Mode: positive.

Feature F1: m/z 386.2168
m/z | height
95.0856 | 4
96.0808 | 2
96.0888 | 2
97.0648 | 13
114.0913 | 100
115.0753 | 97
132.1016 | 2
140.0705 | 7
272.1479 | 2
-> Candidate ion formulas, none certain: C19H32NO7+, score 0.90. If C19H32NO7+: assigned ions: 115.0753 C6H11O2+, 97.0648 C6H9O+. It comes off at 4.4 min.

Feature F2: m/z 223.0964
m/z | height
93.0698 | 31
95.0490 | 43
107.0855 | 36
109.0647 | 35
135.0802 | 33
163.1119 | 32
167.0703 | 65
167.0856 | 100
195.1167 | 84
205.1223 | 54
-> Ion C12H15O4+, likely [M+H]+ of C12H14O4; structure open. It comes off at 4.3 min.
Annotated peaks: m/z 93.0698 C7H9+; m/z 95.0490 C6H7O+; m/z 107.0855 C8H11+; m/z 109.0647 C7H9O+; m/z 135.0802 C9H11O+ (C3H4O3 lost); m/z 167.0703 C9H11O3+ (C3H4O lost)

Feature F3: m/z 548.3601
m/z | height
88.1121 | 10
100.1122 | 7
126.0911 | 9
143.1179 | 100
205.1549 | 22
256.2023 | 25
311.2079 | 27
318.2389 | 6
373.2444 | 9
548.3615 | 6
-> Fragments with one fitting formula: 143.1179 C7H15N2O+, 126.0911 C7H12NO+, 100.1122 C6H14N+, 88.1121 C5H14N+. It comes off at 4.5 min.

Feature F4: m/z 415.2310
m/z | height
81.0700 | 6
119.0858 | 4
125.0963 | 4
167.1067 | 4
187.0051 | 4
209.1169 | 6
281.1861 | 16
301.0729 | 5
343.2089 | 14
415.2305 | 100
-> Ion formula probably C21H35O8+. A better scan would help confirm this. It comes off at 4.2 min.
Annotated peaks: m/z 81.0700 C6H9+; m/z 119.0858 C9H11+; m/z 125.0963 C8H13O+; m/z 167.1067 C10H15O2+; m/z 209.1169 C12H17O3+; m/z 415.2305 C21H35O8+ (precursor)

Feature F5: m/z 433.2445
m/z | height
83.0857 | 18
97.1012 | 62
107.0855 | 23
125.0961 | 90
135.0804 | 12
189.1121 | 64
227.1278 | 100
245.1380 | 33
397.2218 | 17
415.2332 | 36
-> Reads as magnesium adduct ion (MgC18H39N3O5S+). It comes off at 4.4 min.

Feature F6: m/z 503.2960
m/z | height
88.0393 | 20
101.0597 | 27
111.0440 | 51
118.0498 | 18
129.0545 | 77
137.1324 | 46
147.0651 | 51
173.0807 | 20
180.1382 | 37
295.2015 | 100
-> Ion C24H43N2O9+, likely [M+H]+ of C24H42N2O9; structure open. It comes off at 4.3 min.
Annotated peaks: m/z 88.0393 C3H6NO2+; m/z 101.0597 C5H9O2+; m/z 111.0440 C6H7O2+; m/z 118.0498 C4H8NO3+; m/z 129.0545 C6H9O3+; m/z 137.1324 C10H17+; m/z 147.0651 C6H11O4+; m/z 173.0807 C8H13O4+; m/z 180.1382 C11H18NO+; m/z 295.2015 C16H27N2O3+

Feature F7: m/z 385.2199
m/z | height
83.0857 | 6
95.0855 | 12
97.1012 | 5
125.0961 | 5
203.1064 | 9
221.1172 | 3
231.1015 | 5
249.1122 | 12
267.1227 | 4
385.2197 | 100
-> Ion formula probably C20H33O7+. A better scan would help confirm this. It comes off at 4.3 min.
Annotated peaks: m/z 83.0857 C6H11+; m/z 95.0855 C7H11+; m/z 97.1012 C7H13+; m/z 125.0961 C8H13O+; m/z 203.1064 C13H15O2+; m/z 221.1172 C13H17O3+; m/z 267.1227 C14H19O5+; m/z 385.2197 C20H33O7+ (precursor)

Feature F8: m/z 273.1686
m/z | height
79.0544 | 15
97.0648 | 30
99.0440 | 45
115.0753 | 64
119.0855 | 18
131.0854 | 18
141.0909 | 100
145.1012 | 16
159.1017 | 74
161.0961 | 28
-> Ion formula probably C14H25O5+. A better scan would help confirm this. It comes off at 4.3 min.
Annotated peaks: m/z 79.0544 C6H7+; m/z 97.0648 C6H9O+; m/z 99.0440 C5H7O2+; m/z 115.0753 C6H11O2+; m/z 119.0855 C9H11+; m/z 131.0854 C10H11+; m/z 141.0909 C8H13O2+; m/z 145.1012 C11H13+; m/z 159.1017 C8H15O3+; m/z 161.0961 C11H13O+

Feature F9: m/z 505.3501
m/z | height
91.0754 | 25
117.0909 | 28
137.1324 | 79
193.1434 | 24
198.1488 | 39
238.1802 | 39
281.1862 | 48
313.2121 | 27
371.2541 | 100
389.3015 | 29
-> Fragments with one fitting formula: 137.1324 C10H17+, 117.0909 C6H13O2+, 91.0754 C4H11O2+. It comes off at 4.4 min.

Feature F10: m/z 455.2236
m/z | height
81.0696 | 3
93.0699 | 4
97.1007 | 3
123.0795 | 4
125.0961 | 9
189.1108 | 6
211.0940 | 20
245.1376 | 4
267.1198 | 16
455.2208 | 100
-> Fragments with one fitting formula: 125.0961 C8H13O+, 97.1007 C7H13+, 93.0699 C7H9+, 81.0696 C6H9+. It comes off at 4.3 min.

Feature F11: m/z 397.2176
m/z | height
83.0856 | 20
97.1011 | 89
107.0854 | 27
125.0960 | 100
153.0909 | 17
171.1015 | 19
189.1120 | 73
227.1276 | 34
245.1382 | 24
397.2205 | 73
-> Fragments with one fitting formula: 171.1015 C9H15O3+, 125.0960 C8H13O+, 107.0854 C8H11+, 97.1011 C7H13+, 83.0856 C6H11+. Candidate ion formulas, none certain: C19H34NaO7+, score 0.11; C18H38O5PS+, score 0.09. It comes off at 4.3 min.

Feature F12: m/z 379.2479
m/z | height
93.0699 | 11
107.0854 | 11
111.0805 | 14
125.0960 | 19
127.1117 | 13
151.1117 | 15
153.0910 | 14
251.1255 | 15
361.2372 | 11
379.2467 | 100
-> Ion C22H35O5+, likely [M+H]+ of C22H34O5; structure open. It comes off at 4.3 min.
Annotated peaks: m/z 93.0699 C7H9+; m/z 107.0854 C8H11+; m/z 111.0805 C7H11O+; m/z 125.0960 C8H13O+; m/z 127.1117 C8H15O+; m/z 151.1117 C10H15O+; m/z 153.0910 C9H13O2+; m/z 361.2372 C22H33O4+ (H2O lost); m/z 379.2467 C22H35O5+ (precursor)

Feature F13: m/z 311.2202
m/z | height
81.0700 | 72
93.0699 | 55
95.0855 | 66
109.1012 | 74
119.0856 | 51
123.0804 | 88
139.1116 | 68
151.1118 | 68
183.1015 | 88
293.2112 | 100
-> The ion is C18H31O4+. A better scan would help confirm this. It comes off at 4.6 min.
Annotated peaks: m/z 81.0700 C6H9+; m/z 93.0699 C7H9+; m/z 95.0855 C7H11+; m/z 109.1012 C8H13+; m/z 119.0856 C9H11+; m/z 123.0804 C8H11O+; m/z 139.1116 C9H15O+; m/z 151.1118 C10H15O+; m/z 183.1015 C10H15O3+; m/z 293.2112 C18H29O3+ (H2O lost)

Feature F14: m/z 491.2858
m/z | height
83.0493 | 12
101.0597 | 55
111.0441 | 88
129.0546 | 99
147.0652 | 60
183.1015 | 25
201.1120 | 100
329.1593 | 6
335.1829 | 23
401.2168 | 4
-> Likely O=C(CCCCC(=O)OCCCCOC(=O)CCCCC(=O)OCCCCO)OCCCCO (C24H42O10, [M+H]+). Likely class: Carboxylic acids and derivatives. It comes off at 4.4 min.
Possible structures for C24H42O10 [M+H]+ (probability): O=C(CCCCC(=O)OCCCCOC(=O)CCCCC(=O)OCCCCO)OCCCCO: 71%; other: 29%
Annotated peaks: m/z 83.0493 C5H7O+; m/z 101.0597 C5H9O2+; m/z 111.0441 C6H7O2+; m/z 129.0546 C6H9O3+; m/z 147.0652 C6H11O4+; m/z 183.1015 C10H15O3+; m/z 201.1120 C10H17O4+ from *C(=O)CCCCC(=O)OCCCCO; m/z 329.1593 C16H25O7+; m/z 401.2168 C20H33O8+ from *C(=O)CCCCC(=O)OCCCCOC(=O)CCCCC(=O)OCCCCO

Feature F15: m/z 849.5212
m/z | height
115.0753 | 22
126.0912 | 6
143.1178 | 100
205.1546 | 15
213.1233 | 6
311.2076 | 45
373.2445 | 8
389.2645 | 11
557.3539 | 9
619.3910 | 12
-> Fragments with one fitting formula: 143.1178 C7H15N2O+, 126.0912 C7H12NO+, 115.0753 C6H11O2+. It comes off at 4.5 min.

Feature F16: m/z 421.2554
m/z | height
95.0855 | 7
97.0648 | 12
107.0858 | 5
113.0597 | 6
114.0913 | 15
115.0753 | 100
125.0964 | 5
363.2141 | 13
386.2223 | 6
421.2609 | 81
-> Fragments with one fitting formula: 125.0964 C8H13O+, 115.0753 C6H11O2+, 114.0913 C6H12NO+, 113.0597 C6H9O2+, 107.0858 C8H11+, 97.0648 C6H9O+, 95.0855 C7H11+. Candidate ion formulas, none certain: C19H37N2O8+, score 0.22. It comes off at 4.4 min.

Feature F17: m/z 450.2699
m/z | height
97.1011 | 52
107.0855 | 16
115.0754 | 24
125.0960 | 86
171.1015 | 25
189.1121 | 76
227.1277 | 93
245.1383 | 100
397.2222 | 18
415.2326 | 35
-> Ion formula probably C21H40NO9+. It comes off at 4.3 min.
Annotated peaks: m/z 97.1011 C7H13+; m/z 107.0855 C8H11+; m/z 115.0754 C6H11O2+; m/z 125.0960 C8H13O+; m/z 171.1015 C9H15O3+; m/z 189.1121 C9H17O4+; m/z 227.1277 C12H19O4+; m/z 245.1383 C12H21O5+; m/z 397.2222 C21H33O7+ (2 H2O + NH3 lost); m/z 415.2326 C21H35O8+ (H2O + NH3 lost)

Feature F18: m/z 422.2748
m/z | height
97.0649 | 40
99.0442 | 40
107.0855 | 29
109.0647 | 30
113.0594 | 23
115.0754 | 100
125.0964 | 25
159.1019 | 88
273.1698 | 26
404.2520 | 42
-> Ion C20H40NO8+, likely [M+NH4]+ of C20H36O8; structure open. A better scan would help confirm this. It comes off at 4.3 min.
Annotated peaks: m/z 97.0649 C6H9O+; m/z 99.0442 C5H7O2+; m/z 107.0855 C8H11+; m/z 109.0647 C7H9O+; m/z 113.0594 C6H9O2+; m/z 115.0754 C6H11O2+; m/z 125.0964 C8H13O+; m/z 159.1019 C8H15O3+; m/z 273.1698 C14H25O5+

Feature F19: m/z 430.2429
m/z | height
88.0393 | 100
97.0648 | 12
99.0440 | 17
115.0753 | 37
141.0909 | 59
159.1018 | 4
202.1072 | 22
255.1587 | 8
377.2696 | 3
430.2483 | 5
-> Candidate ion formulas, none certain: C21H36NO8+, score 0.75. If C21H36NO8+: peaks explained: 255.1587 C14H23O4+, 202.1072 C9H16NO4+, 141.0909 C8H13O2+, 115.0753 C6H11O2+, 99.0440 C5H7O2+, 97.0648 C6H9O+. It comes off at 4.4 min.

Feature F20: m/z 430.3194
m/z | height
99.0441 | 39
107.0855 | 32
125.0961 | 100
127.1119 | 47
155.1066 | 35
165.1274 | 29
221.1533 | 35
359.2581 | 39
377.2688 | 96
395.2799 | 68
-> Fragments with one fitting formula: 165.1274 C11H17O+, 155.1066 C9H15O2+, 127.1119 C8H15O+, 125.0961 C8H13O+, 107.0855 C8H11+, 99.0441 C5H7O2+. It comes off at 4.5 min.

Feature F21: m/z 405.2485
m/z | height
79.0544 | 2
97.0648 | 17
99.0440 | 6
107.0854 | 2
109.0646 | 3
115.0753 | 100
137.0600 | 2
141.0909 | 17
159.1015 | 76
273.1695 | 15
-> Ion formula probably C20H37O8+. A better scan would help confirm this. It comes off at 4.3 min.
Annotated peaks: m/z 97.0648 C6H9O+; m/z 99.0440 C5H7O2+; m/z 115.0753 C6H11O2+; m/z 141.0909 C8H13O2+; m/z 159.1015 C8H15O3+; m/z 273.1695 C14H25O5+

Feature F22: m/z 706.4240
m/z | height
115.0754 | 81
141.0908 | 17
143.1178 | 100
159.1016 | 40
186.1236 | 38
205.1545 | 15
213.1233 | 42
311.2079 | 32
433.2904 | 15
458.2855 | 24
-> Fragments with one fitting formula: 159.1016 C8H15O3+, 143.1178 C7H15N2O+, 141.0908 C8H13O2+, 115.0754 C6H11O2+. Candidate ion formulas, none certain: C35H61N3NaO10+, score 0.14. It comes off at 4.3 min.

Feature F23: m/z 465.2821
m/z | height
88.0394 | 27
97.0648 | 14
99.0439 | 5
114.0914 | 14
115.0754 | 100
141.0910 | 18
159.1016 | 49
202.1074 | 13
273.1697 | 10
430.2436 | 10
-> Losses from the precursor: H2O + NH3 to 430.2436. Fragments with one fitting formula: 159.1016 C8H15O3+, 141.0910 C8H13O2+, 115.0754 C6H11O2+, 114.0914 C6H12NO+, 97.0648 C6H9O+, 88.0394 C3H6NO2+. It comes off at 4.4 min.

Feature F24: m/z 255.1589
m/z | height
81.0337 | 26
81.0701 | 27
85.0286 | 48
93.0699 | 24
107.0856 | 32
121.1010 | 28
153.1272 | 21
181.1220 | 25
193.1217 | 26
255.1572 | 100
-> Candidate ion formulas, none certain: C14H23O4+, score 0.83. If C14H23O4+: fragments: 193.1217 C12H17O2+, 181.1220 C11H17O2+, 153.1272 C10H17O+, 121.1010 C9H13+, 107.0856 C8H11+, 93.0699 C7H9+, 85.0286 C4H5O2+, 81.0701 C6H9+, 81.0337 C5H5O+. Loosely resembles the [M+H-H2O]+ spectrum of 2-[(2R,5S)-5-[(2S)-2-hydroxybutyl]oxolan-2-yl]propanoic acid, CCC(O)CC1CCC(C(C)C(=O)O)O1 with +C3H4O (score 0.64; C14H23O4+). It comes off at 4.5 min.

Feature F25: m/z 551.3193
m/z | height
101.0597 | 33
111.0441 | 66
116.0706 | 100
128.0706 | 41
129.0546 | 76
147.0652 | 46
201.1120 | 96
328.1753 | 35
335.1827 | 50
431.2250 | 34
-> Ion formula probably C28H48NaO9+. A better scan would help confirm this. It comes off at 4.5 min.
Annotated peaks: m/z 101.0597 C5H9O2+; m/z 111.0441 C6H7O2+; m/z 129.0546 C6H9O3+; m/z 147.0652 C6H11O4+; m/z 201.1120 C10H17O4+; m/z 335.1827 C17H28NaO5+; m/z 431.2250 C19H36NaO9+

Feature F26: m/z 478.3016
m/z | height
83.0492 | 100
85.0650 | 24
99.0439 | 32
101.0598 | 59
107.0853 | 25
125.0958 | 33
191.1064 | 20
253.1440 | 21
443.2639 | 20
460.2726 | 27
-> Ion formula probably C23H44NO9+. It comes off at 4.3 min.
Annotated peaks: m/z 83.0492 C5H7O+; m/z 85.0650 C5H9O+; m/z 99.0439 C5H7O2+; m/z 101.0598 C5H9O2+; m/z 107.0853 C8H11+; m/z 125.0958 C8H13O+; m/z 191.1064 C12H15O2+; m/z 253.1440 C14H21O4+; m/z 443.2639 C23H39O8+ (H2O + NH3 lost)

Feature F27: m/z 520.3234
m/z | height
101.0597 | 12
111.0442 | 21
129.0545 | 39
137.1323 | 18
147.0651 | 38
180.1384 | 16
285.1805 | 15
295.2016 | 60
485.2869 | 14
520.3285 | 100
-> Losses from the precursor: H2O + NH3 to 485.2869. Fragments with one fitting formula: 137.1323 C10H17+, 129.0545 C6H9O3+, 111.0442 C6H7O2+, 101.0597 C5H9O2+. Candidate ion formulas, none certain: C24H46N3O9+, score 0.36; C25H50N3O4S2+, score 0.21; C27H47NNaO7+, score 0.09. It comes off at 4.3 min.

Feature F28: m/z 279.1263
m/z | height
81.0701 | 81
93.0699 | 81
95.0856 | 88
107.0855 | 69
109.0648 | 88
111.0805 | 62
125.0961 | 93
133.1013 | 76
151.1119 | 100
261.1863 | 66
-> Fragments with one fitting formula: 151.1119 C10H15O+, 133.1013 C10H13+, 125.0961 C8H13O+, 111.0805 C7H11O+, 109.0648 C7H9O+, 107.0855 C8H11+, 95.0856 C7H11+, 93.0699 C7H9+, 81.0701 C6H9+. Candidate ion formulas, none certain: C12H23O5S+, score 0.13. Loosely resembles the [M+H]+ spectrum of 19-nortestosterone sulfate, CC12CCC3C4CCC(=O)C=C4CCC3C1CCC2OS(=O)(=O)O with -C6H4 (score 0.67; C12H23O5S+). It comes off at 4.4 min.

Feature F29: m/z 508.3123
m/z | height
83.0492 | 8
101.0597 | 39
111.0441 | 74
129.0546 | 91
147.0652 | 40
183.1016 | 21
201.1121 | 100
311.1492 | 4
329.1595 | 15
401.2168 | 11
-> Likely O=C(CCCCC(=O)OCCCCOC(=O)CCCCC(=O)OCCCCO)OCCCCO (C24H42O10, [M+NH4]+). Likely class: Carboxylic acids and derivatives. It comes off at 4.4 min.
Possible structures for C24H42O10 [M+NH4]+ (probability): O=C(CCCCC(=O)OCCCCOC(=O)CCCCC(=O)OCCCCO)OCCCCO: 78%; other: 22%
Annotated peaks: m/z 83.0492 C5H7O+; m/z 101.0597 C5H9O2+; m/z 111.0441 C6H7O2+; m/z 129.0546 C6H9O3+; m/z 147.0652 C6H11O4+; m/z 183.1016 C10H15O3+; m/z 201.1121 C10H17O4+ from *C(=O)CCCCC(=O)OCCCCO

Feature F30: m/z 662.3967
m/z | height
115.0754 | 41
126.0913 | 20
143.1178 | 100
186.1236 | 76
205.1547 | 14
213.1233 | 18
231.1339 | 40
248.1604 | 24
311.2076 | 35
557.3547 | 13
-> Fragments with one fitting formula: 143.1178 C7H15N2O+, 126.0913 C7H12NO+, 115.0754 C6H11O2+. It comes off at 4.3 min.

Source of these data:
Organism listed for the study: Homo sapiens
MS platform: Q Exactive
Sample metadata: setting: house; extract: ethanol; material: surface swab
Data set: Homechem LCMS data
